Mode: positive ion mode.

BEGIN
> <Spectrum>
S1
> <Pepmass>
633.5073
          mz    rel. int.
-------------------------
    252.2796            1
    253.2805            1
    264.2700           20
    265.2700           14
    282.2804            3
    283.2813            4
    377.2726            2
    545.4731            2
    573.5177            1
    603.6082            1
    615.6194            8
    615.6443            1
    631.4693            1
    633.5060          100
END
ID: Composition C37H70NaO6+; not identified further. Another ion of the same compound would help confirm this. Elutes at 499 s.

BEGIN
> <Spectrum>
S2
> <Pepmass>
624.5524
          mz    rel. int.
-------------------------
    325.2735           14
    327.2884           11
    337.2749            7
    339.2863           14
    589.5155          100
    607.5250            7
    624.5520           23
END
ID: Composition C38H74NO5+; not identified further. A better scan would help confirm this. Elutes at 468 s.

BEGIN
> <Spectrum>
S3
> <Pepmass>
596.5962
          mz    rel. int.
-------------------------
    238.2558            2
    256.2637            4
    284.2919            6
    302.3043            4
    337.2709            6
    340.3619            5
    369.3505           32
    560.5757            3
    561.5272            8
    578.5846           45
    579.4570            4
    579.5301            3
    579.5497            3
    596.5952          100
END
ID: Best ion formula, uncertain: C38H78NO3+. Another ion of the same compound would help confirm this. Elutes at 491 s.

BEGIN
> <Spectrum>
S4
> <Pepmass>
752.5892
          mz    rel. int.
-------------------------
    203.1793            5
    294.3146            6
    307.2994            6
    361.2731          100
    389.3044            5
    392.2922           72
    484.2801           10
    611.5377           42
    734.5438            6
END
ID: Candidate ion formulas, none certain: C44H83NO6P+, score 0.20; C42H84NNaO6P+, score 0.14. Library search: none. Elutes at 432 s.

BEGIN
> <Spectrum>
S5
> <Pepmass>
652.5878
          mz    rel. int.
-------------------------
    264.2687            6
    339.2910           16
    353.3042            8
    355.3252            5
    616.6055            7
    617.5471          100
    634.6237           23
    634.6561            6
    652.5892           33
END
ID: Best ion formula, uncertain: C40H78NO5+. A better scan would help confirm this. Elutes at 500 s.

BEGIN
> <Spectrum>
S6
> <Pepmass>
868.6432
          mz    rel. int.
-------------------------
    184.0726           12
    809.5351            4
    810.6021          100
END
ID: Best ion formula, uncertain: C47H91NNaO11+. Another ion of the same compound would help confirm this. Elutes at 465 s.

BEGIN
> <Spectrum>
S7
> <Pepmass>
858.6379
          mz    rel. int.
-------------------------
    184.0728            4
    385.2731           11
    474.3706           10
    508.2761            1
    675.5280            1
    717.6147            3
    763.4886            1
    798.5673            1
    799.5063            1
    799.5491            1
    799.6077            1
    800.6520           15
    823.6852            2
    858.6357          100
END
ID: Best ion formula, uncertain: C51H89NO7P+. Estimated probability 0.67. Elutes at 495 s.
Fragment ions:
858.6357 = precursor
474.3706 = C26H53NO4P+
184.0728 = C5H15NO4P+

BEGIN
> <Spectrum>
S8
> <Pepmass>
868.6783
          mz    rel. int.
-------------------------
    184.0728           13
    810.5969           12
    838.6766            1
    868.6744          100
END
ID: Best ion formula, uncertain: C48H96NNaO8P+. Estimated probability 0.59. Elutes at 500 s.
Fragment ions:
868.6744 = precursor
810.5969 = C44H86NNaO8P+ loss of C4H10

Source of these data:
Sample metadata: run type: pooled QC
Project: Metabolomics Workbench ST000672 - GNPS - Diabetic Microvascular Plasma/Tissue Comparison (part II)
Tags: Metabolomics Workbench, ST000672, MS analysis
Repository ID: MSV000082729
